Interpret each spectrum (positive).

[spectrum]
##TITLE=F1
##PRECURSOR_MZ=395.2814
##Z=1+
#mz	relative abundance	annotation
69.034	3.15
71.049	3.22
81.070	2.98
85.065	4.72	C5H9O+
93.070	3.47
95.085	4.63	C7H11+
99.044	10.38	C5H7O2+
99.080	3.23
105.033	9.46	C7H5O+
107.085	5.52	C8H11+
109.064	3.14
109.101	3.34
119.086	2.94
121.101	4.00	C9H13+
123.080	7.49	C8H11O+
125.096	19.27	C8H13O+
127.112	6.95	C8H15O+
133.101	3.48
149.060	100.00	C9H9O2+
149.096	3.39
151.075	7.82	C9H11O2+
155.106	6.51	C9H15O2+
163.075	4.65	C10H11O2+
165.127	4.11	C11H17O+
173.132	3.09
189.127	4.79	C13H17O+
207.137	2.80
209.154	4.39	C13H21O2+ (C10H18O3 lost)
213.112	21.40	C11H17O4+ (C12H22O lost)
221.154	2.81
277.216	3.27
295.225	3.27
353.099	32.08
354.103	11.06
359.258	3.13
377.269	3.75
Interpretation: Ion formula probably C23H39O5+. This scan alone may not settle the call. (p = 0.50). tR 3.3 min.

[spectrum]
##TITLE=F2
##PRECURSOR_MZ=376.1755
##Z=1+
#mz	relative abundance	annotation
81.070	4.20	C6H9+
83.086	5.04	C6H11+
85.065	4.86	C5H9O+
93.070	7.42	C7H9+
95.085	9.19	C7H11+
97.101	4.24	C7H13+
99.044	4.65	C5H7O2+
105.033	20.40	C7H5O+
107.085	8.87	C8H11+
109.065	5.06	C7H9O+
109.101	6.00	C8H13+
119.086	4.53	C9H11+
121.028	12.90	C7H5O2+
121.101	5.49	C9H13+
123.081	6.95	C8H11O+
125.060	4.85	C7H9O2+
125.096	12.61	C8H13O+
133.101	6.37	C10H13+
137.023	4.57	C7H5O3+
137.096	7.13	C9H13O+
139.075	4.08	C8H11O2+
149.023	4.08	C8H5O3+
149.060	100.00	C9H9O2+
149.096	4.26	C10H13O+
150.063	10.13
155.107	14.71	C9H15O2+
163.075	13.60	C10H11O2+
163.112	3.97
165.055	58.69	C9H9O3+
165.091	12.13	C10H13O2+
166.058	5.57
167.107	8.95	C10H15O2+
183.102	32.01	C10H15O3+ (C10H11NO3 lost)
193.049	41.33	C10H9O4+ (C10H17NO2 lost)
195.065	4.54	C10H11O4+ (C10H15NO2 lost)
213.112	5.52	C11H17O4+ (C9H9NO2 lost)
Interpretation: Ion formula probably C20H26NO6+. This scan alone may not settle the call. (p = 0.79). tR 3.3 min.

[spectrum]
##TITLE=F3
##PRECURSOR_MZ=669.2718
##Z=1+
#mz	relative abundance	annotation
67.055	20.79	C5H7+
79.054	18.25	C6H7+
81.070	12.61	C6H9+
83.049	22.35	C5H7O+
91.054	24.69	C7H7+
93.070	11.04	C7H9+
95.049	55.03	C6H7O+
105.070	20.40	C8H9+
117.070	21.00	C9H9+
119.086	12.57	C9H11+
129.070	20.03	C10H9+
131.085	16.33	C10H11+
141.070	32.06	C11H9+
143.070	9.86	C7H11O3+
143.085	32.30	C11H11+
145.101	10.02	C11H13+
147.080	9.41	C10H11O+
155.086	9.17	C12H11+
157.101	13.05	C12H13+
167.086	13.38	C13H11+
169.101	100.00	C13H13+
170.104	11.04
181.101	10.02	C14H13+
185.132	18.01	C14H17+
209.133	13.20	C16H17+
227.143	70.65	C16H19O+
228.147	13.09
287.164	9.95
309.145	11.45	C18H22NaO3+
369.167	12.26	C20H26NaO5+
429.189	15.76	C22H30NaO7+
489.208	17.44	C24H34NaO9+ (C6H12O6 lost)
549.229	19.14	C26H38NaO11+ (C4H8O4 lost)
609.252	30.42	C28H42NaO13+ (C2H4O2 lost)
610.256	9.35
669.272	43.51	C30H46NaO15+ precursor
Interpretation: Ion C30H46NaO15+, likely [M+Na]+ of C30H46O15; structure open. This ion alone may not settle the call. (p = 0.86). tR 3.4 min.

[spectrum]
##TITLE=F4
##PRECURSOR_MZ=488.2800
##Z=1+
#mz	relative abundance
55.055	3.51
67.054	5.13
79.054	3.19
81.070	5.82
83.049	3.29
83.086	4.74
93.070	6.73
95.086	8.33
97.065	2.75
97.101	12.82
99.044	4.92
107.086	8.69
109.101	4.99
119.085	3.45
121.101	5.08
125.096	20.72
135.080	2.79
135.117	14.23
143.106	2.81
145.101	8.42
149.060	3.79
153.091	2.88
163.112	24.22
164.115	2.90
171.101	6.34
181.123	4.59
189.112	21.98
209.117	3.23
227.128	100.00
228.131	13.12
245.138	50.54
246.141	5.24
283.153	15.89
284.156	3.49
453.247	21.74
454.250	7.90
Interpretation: Low-mass fragments fit 145.101 C11H13+, 135.117 C10H15+, 121.101 C9H13+, 107.086 C8H11+, 97.101 C7H13+, 95.086 C7H11+, 93.070 C7H9+, 81.070 C6H9+, 67.054 C5H7+. No confident formula. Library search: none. tR 3.3 min.

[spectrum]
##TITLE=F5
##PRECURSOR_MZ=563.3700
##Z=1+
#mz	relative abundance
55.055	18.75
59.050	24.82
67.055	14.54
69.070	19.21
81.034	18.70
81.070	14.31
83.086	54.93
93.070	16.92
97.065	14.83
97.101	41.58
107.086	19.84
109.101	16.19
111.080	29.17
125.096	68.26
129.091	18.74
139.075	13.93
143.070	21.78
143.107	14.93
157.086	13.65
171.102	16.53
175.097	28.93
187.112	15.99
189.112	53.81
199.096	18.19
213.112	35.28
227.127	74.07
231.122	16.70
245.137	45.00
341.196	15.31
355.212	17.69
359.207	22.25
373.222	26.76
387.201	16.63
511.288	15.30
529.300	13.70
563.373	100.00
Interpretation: Low-mass fragments fit 171.102 C9H15O3+, 109.101 C8H13+, 107.086 C8H11+, 97.101 C7H13+, 93.070 C7H9+, 83.086 C6H11+, 81.070 C6H9+, 69.070 C5H9+, 67.055 C5H7+, 59.050 C3H7O+, 55.055 C4H7+. Tentative formulas, best first: C29H56O8P+ 0.33; C31H51N2O7+ 0.14. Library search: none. tR 3.4 min.

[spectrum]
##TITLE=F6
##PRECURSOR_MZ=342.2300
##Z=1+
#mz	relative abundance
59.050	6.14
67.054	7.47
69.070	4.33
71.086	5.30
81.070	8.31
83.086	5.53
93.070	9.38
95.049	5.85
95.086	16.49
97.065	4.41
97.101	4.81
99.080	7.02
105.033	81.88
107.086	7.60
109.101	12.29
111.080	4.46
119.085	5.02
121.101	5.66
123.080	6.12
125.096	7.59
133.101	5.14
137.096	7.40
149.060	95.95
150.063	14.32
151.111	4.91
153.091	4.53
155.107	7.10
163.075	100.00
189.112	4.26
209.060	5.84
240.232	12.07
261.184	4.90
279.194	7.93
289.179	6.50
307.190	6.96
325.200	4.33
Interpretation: Low-mass fragments fit 133.101 C10H13+, 121.101 C9H13+, 119.085 C9H11+, 109.101 C8H13+, 107.086 C8H11+, 95.086 C7H11+, 93.070 C7H9+, 83.086 C6H11+, 81.070 C6H9+, 71.086 C5H11+, 67.054 C5H7+, 59.050 C3H7O+. No confident formula. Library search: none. tR 3.3 min.

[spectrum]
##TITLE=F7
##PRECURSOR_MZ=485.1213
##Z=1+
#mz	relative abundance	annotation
59.049	52.73	C3H7O+
59.061	34.67
69.070	25.24	C5H9+
71.049	14.12	C4H7O+
74.097	26.46
81.070	30.96	C6H9+
85.065	28.44	C5H9O+
87.044	30.32	C4H7O2+
89.060	55.57	C4H9O2+
93.070	29.81	C7H9+
95.049	24.06	C6H7O+
95.085	57.32	C7H11+
97.065	14.11	C6H9O+
97.101	12.28	C7H13+
99.044	59.91	C5H7O2+
105.070	12.94	C8H9+
109.065	29.10	C7H9O+
109.101	34.42	C8H13+
111.080	14.77	C7H11O+
121.101	29.93	C9H13+
123.080	32.30	C8H11O+
125.096	30.42	C8H13O+
133.086	22.34	C6H13O3+
133.101	13.45	C10H13+
135.081	13.53	C9H11O+
137.096	13.90	C9H13O+
149.060	56.40	C9H9O2+
149.096	12.76	C10H13O+
151.112	26.34	C10H15O+
155.107	12.99	C9H15O2+
163.112	12.55	C11H15O+
165.091	14.17	C10H13O2+
167.107	24.55	C10H15O2+
183.102	24.95	C10H15O3+
227.128	13.68	C12H19O4+
485.122	100.00	C23H26KO9+ precursor
Interpretation: Ion C23H26KO9+, likely [M+K]+ of C23H26O9; structure open. (p = 0.77). tR 3.3 min.

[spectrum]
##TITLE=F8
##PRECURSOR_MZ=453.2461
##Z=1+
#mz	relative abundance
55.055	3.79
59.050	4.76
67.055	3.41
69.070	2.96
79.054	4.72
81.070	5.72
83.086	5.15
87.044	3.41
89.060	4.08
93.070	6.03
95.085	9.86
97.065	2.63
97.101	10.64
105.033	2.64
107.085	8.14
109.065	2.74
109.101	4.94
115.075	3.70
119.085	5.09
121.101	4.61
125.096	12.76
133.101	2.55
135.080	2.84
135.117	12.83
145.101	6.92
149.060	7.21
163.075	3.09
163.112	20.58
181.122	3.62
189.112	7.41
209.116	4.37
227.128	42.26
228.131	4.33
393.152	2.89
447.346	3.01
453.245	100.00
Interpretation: The ion at 227.128 would be the monomer if this is a proton-bound dimer. Low-mass fragments fit 145.101 C11H13+, 135.117 C10H15+, 133.101 C10H13+, 121.101 C9H13+, 119.085 C9H11+, 109.101 C8H13+, 107.085 C8H11+, 97.101 C7H13+, 95.085 C7H11+, 93.070 C7H9+, 89.060 C4H9O2+, 87.044 C4H7O2+, 83.086 C6H11+, 81.070 C6H9+, 79.054 C6H7+, 69.070 C5H9+, 67.055 C5H7+, 59.050 C3H7O+, 55.055 C4H7+. Tentative formulas, best first: C24H37O8+ 0.19. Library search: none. tR 3.4 min.

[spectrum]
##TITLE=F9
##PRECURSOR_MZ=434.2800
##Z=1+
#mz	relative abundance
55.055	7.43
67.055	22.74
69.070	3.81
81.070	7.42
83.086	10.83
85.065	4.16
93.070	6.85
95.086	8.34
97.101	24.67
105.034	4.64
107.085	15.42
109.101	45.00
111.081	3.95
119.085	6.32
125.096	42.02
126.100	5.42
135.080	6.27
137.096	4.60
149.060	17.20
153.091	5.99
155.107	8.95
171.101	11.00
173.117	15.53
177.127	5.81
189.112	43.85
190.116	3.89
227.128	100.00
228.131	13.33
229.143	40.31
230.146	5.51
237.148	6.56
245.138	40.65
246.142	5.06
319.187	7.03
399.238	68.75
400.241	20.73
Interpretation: Low-mass fragments fit 119.085 C9H11+, 109.101 C8H13+, 107.085 C8H11+, 97.101 C7H13+, 95.086 C7H11+, 93.070 C7H9+, 83.086 C6H11+, 81.070 C6H9+, 67.055 C5H7+, 55.055 C4H7+. No confident formula. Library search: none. tR 3.3 min.

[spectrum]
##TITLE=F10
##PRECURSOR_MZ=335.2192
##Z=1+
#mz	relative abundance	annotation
55.055	2.38	C4H7+
57.070	5.91	C4H9+
67.055	5.71	C5H7+
68.058	2.26
69.070	3.79	C5H9+
81.070	8.90	C6H9+
82.073	3.35
83.086	3.31	C6H11+
85.065	5.54	C5H9O+
85.101	2.37	C6H13+
93.070	4.36	C7H9+
95.086	7.15	C7H11+
96.089	4.14
97.065	2.61	C6H9O+
97.101	3.11	C7H13+
99.080	2.79	C6H11O+
105.033	2.21	C7H5O+
107.086	3.10	C8H11+
109.101	4.46	C8H13+
110.104	2.51
111.080	2.67	C7H11O+
113.096	3.90	C7H13O+
121.101	2.61	C9H13+
122.104	2.09
123.117	2.83	C9H15+
125.096	4.51	C8H13O+
127.112	2.95	C8H15O+
133.101	2.30	C10H13+
135.117	3.08	C10H15+
149.060	5.02	C9H9O2+ (C9H23NaO2 lost)
150.063	3.27
189.112	3.81	C9H17O4+ (C9H15Na lost)
280.235	13.55
301.200	2.45
317.209	3.97	C18H30NaO3+ (H2O lost)
335.219	100.00	C18H32NaO4+ precursor
Interpretation: Ion formula probably C18H32NaO4+. (p = 0.90). tR 3.4 min.

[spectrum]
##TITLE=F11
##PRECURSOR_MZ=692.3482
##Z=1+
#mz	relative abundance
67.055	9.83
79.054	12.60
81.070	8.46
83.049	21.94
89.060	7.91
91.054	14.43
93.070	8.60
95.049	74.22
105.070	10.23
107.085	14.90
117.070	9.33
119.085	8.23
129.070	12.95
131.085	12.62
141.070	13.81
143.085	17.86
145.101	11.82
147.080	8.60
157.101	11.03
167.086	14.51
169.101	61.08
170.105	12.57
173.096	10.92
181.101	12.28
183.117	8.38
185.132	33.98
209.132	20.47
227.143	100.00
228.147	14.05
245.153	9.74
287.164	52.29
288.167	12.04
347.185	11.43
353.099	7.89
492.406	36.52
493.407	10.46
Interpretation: Low-mass fragments fit 169.101 C13H13+, 157.101 C12H13+, 145.101 C11H13+, 143.085 C11H11+, 141.070 C11H9+, 131.085 C10H11+, 129.070 C10H9+, 119.085 C9H11+, 117.070 C9H9+, 107.085 C8H11+, 105.070 C8H9+, 93.070 C7H9+, 91.054 C7H7+, 89.060 C4H9O2+, 83.049 C5H7O+, 81.070 C6H9+, 79.054 C6H7+, 67.055 C5H7+. No confident formula. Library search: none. tR 3.4 min.

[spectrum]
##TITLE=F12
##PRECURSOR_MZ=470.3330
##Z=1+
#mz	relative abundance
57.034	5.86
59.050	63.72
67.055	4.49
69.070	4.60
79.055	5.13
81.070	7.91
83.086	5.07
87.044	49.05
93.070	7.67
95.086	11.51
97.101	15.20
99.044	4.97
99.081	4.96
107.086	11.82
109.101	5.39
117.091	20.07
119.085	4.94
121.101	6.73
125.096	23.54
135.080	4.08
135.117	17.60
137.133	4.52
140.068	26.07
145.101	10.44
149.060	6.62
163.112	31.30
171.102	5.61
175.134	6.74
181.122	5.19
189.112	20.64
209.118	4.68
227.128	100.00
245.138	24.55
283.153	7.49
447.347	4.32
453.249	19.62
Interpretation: Low-mass fragments fit 145.101 C11H13+, 135.117 C10H15+, 121.101 C9H13+, 109.101 C8H13+, 107.086 C8H11+, 97.101 C7H13+, 95.086 C7H11+, 93.070 C7H9+, 87.044 C4H7O2+, 83.086 C6H11+, 81.070 C6H9+, 79.055 C6H7+, 59.050 C3H7O+, 57.034 C3H5O+. Tentative formulas, best first: C22H48NO9+ 0.28. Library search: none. tR 3.4 min.

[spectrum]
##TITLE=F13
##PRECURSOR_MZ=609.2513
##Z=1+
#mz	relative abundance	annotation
71.050	12.39	C4H7O+
79.054	20.84	C6H7+
81.070	14.03	C6H9+
91.054	18.26	C7H7+
93.070	17.26	C7H9+
95.049	24.91	C6H7O+
99.080	16.58	C6H11O+
105.070	34.03	C8H9+
109.065	13.27	C7H9O+
117.070	23.62	C9H9+
119.086	15.69	C9H11+
128.062	16.41	C10H8+•
129.070	30.81	C10H9+
131.085	20.94	C10H11+
141.070	20.10	C11H9+
143.086	100.00	C11H11+
144.093	15.27	C11H12+•
147.080	18.37	C10H11O+
155.086	14.61	C12H11+
157.101	22.92	C12H13+
167.086	11.27	C13H11+
169.101	40.14	C13H13+
181.101	14.34	C14H13+
183.117	15.14	C14H15+
185.133	16.47	C14H17+
227.144	75.05	C16H19O+
228.147	13.39
249.124	13.72	C16H18NaO+
287.163	13.96
309.144	20.42	C18H22NaO3+
369.167	22.13	C20H26NaO5+
429.188	23.10	C22H30NaO7+ (C6H12O6 lost)
489.209	41.50
549.230	52.39	C26H38NaO11+ (C2H4O2 lost)
550.234	18.75
609.251	97.12	C28H42NaO13+ precursor
Interpretation: Ion C28H42NaO13+, likely [M+Na]+ of C28H42O13; structure open. (p = 0.84). tR 3.3 min.

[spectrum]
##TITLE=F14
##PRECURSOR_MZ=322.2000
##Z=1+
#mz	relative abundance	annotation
69.070	29.39	C5H9+
71.049	28.43	C4H7O+
71.086	47.44	C5H11+
81.070	52.06	C6H9+
85.065	46.19	C5H9O+
93.070	37.89	C7H9+
95.049	33.90	C6H7O+
95.085	61.70	C7H11+
99.044	58.43	C5H7O2+
99.080	60.72	C6H11O+
105.033	42.00	C7H5O+
105.070	27.53	C8H9+
107.085	42.87	C8H11+
109.065	44.08	C7H9O+
109.101	31.28	C8H13+
119.085	44.69	C9H11+
121.101	37.47	C9H13+
123.080	46.68	C8H11O+ (C10H17NO3 lost)
125.096	33.09	C8H13O+ (C10H15NO3 lost)
127.112	27.40	C8H15O+ (C10H13NO3 lost)
131.086	26.86	C10H11+ (C8H17NO4 lost)
133.101	31.82	C10H13+ (C8H15NO4 lost)
135.080	38.09	C9H11O+ (C9H17NO3 lost)
137.096	44.78	C9H13O+ (C9H15NO3 lost)
145.101	28.03	C11H13+ (C7H15NO4 lost)
149.060	100.00	C9H9O2+ (C9H19NO2 lost)
149.096	25.38	C10H13O+ (C8H15NO3 lost)
153.091	25.49	C9H13O2+ (C9H15NO2 lost)
155.107	34.51	C9H15O2+ (C9H13NO2 lost)
161.096	30.54	C11H13O+ (C7H15NO3 lost)
163.075	32.91	C10H11O2+ (C8H17NO2 lost)
205.123	29.06	C13H17O2+ (C5H11NO2 lost)
277.144	55.61	C16H21O4+ (C2H7N lost)
287.164	46.32	C18H23O3+ (H2O + NH3 lost)
305.173	69.87	C18H25O4+ (NH3 lost)
305.209	29.17
Interpretation: Ion formula probably C18H28NO4+. This spectrum alone may not be enough to confirm it. (p = 0.58). tR 3.3 min.

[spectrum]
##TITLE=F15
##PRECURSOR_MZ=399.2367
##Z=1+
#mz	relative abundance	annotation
55.055	24.84	C4H7+
57.070	14.05	C4H9+
67.055	64.11	C5H7+
69.070	14.28	C5H9+
71.049	15.42	C4H7O+
71.086	17.35	C5H11+
81.070	32.13	C6H9+
83.086	33.28	C6H11+
89.060	17.96	C4H9O2+
93.070	26.15	C7H9+
95.085	26.07	C7H11+
97.101	69.58	C7H13+
99.044	26.68	C5H7O2+
105.034	19.32	C7H5O+
107.086	39.87	C8H11+
109.065	13.85	C7H9O+
109.101	100.00	C8H13+
111.081	20.02	C7H11O+
119.086	23.63	C9H11+
121.101	15.69	C9H13+
123.080	20.48	C8H11O+
125.096	79.35	C8H13O+
135.080	23.45	C9H11O+
149.060	51.46	C9H9O2+
150.063	16.08
151.112	13.96	C10H15O+
153.091	35.11	C9H13O2+
155.107	22.18	C9H15O2+
163.075	15.59	C10H11O2+
167.107	14.05	C10H15O2+
171.102	20.64	C9H15O3+
173.117	22.01	C9H17O3+
189.112	44.07	C9H17O4+
209.118	21.07	C12H17O3+ (C9H18O4 lost)
227.128	58.94	C12H19O4+ (C9H16O3 lost)
399.238	83.98	C21H35O7+ precursor
Interpretation: Ion formula probably C21H35O7+. This scan alone may not settle the call. (p = 0.75). tR 3.3 min.

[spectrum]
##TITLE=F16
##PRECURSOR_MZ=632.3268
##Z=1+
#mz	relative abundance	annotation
59.050	7.72	C3H7O+
71.049	7.28	C4H7O+
79.054	12.62	C6H7+
81.070	8.41	C6H9+
83.049	8.88	C5H7O+
91.054	14.66	C7H7+
93.070	14.58	C7H9+
95.049	25.61	C6H7O+
97.065	6.80	C6H9O+
99.044	6.75	C5H7O2+
105.070	19.87	C8H9+
107.085	14.50	C8H11+
109.065	6.45	C7H9O+
115.075	7.66	C6H11O2+
119.086	8.82	C9H11+
121.101	6.54	C9H13+
123.080	7.63	C8H11O+
125.096	15.71	C8H13O+
129.070	16.63	C10H9+
131.085	6.96	C10H11+
141.071	6.43	C11H9+
143.086	36.89	C11H11+
147.080	6.30	C10H11O+
157.101	7.04	C12H13+
167.085	6.57	C13H11+
169.101	30.93	C13H13+
183.117	7.09	C14H15+
185.132	19.03	C14H17+
189.113	6.36	C9H17O4+
209.133	14.22	C16H17+
227.144	100.00	C16H19O+
228.147	13.87
287.163	26.22	C18H23O3+
347.185	19.27	C20H27O5+
353.100	19.15
492.406	39.87
Interpretation: Ion C30H50NO13+, likely [M+NH4]+ of C30H46O13; structure open. (p = 0.76). tR 3.3 min.

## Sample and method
Source: Homo sapiens
Mass spectrometer: Q Exactive
Time: day 1
Extract: ethanol-water (9:1)
Material: oral cavity swab
Method: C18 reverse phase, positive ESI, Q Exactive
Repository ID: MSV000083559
